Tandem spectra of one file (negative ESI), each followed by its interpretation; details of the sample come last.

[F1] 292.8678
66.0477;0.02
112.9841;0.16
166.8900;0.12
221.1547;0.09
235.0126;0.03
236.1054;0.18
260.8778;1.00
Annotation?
Reads as inorganic or metal-containing ion. RT 31.2 min. Energy setting: 21.5.

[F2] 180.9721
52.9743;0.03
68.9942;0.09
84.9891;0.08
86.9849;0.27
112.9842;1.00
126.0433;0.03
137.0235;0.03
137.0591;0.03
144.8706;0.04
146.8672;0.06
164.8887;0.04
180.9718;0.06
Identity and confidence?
Reads as inorganic or metal-containing ion. RT 31.2 min. Energy setting: 21.5.

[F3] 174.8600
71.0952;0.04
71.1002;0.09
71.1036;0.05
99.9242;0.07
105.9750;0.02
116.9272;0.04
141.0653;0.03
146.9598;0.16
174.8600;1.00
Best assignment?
Reads as inorganic or metal-containing ion. The spectrum may be mixed. RT 31.2 min. Energy setting: 21.5.

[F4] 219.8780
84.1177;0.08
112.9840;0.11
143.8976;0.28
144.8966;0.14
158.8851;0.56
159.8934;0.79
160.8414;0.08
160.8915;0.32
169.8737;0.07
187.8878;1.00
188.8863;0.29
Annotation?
Reads as inorganic or metal-containing ion. RT 31.2 min. Energy setting: 21.5.

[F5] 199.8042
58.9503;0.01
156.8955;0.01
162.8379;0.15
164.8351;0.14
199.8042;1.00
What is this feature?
Reads as inorganic or metal-containing ion. RT 31.2 min. Energy setting: 21.5.

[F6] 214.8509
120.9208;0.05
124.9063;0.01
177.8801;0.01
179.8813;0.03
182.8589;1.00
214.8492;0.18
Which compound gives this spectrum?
Reads as inorganic or metal-containing ion. A better scan would help confirm this. The spectrum may be mixed. RT 31.2 min. Energy setting: 21.5.

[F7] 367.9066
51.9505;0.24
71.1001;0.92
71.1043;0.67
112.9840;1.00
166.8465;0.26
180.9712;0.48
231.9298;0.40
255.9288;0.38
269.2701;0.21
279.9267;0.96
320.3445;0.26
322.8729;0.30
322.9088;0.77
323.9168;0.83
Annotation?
Reads as inorganic or metal-containing ion. RT 31.2 min. Energy setting: 21.5.

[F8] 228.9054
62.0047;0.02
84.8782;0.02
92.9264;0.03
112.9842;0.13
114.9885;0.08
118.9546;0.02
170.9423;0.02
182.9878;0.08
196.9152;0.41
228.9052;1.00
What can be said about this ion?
Reads as inorganic or metal-containing ion. RT 31.2 min. Energy setting: 21.5.

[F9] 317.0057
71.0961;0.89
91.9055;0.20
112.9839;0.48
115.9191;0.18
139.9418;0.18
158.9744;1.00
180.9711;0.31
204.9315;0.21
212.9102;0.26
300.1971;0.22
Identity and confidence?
Reads as inorganic or metal-containing ion. RT 31.2 min. Energy setting: 21.5.

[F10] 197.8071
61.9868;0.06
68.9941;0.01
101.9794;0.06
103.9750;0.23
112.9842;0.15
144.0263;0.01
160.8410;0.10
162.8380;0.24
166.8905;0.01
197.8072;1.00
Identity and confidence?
Reads as inorganic or metal-containing ion. RT 31.2 min. Energy setting: 21.5.

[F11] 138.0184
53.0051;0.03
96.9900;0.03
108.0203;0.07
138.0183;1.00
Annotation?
Reads as inorganic or metal-containing ion. A better scan would help confirm this. RT 31.2 min. Energy setting: 21.5.

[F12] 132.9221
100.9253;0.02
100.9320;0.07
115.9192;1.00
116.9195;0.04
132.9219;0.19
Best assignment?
Reads as inorganic or metal-containing ion. A better scan would help confirm this. RT 31.2 min. Energy setting: 21.5.

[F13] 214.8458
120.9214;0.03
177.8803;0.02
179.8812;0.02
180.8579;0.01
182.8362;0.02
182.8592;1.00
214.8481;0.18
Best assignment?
Reads as inorganic or metal-containing ion. A better scan would help confirm this. The spectrum may be mixed. RT 31.2 min. Energy setting: 21.5.

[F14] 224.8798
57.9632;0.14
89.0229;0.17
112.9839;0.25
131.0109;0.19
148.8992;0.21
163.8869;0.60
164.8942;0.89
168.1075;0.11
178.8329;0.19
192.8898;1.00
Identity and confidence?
Reads as inorganic or metal-containing ion. RT 31.2 min. Energy setting: 21.5.

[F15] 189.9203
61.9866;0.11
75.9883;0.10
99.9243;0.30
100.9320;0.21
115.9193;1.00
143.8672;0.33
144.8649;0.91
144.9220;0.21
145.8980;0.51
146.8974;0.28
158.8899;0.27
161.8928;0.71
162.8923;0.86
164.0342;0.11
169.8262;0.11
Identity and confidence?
Reads as inorganic or metal-containing ion. RT 31.2 min. Energy setting: 21.5.

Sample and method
Species: Solanum lycopersicum
Instrument: Thermo Q Exactive Plus Orbitrap
Preparation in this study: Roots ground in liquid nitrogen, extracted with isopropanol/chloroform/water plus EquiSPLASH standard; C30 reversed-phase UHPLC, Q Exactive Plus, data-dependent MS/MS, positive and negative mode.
Method: C30 reversed phase, negative mode
Strain: Moneymaker
Extract: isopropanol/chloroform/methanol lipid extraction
Treatment: control (no waterlogging)
Material: roots
Study: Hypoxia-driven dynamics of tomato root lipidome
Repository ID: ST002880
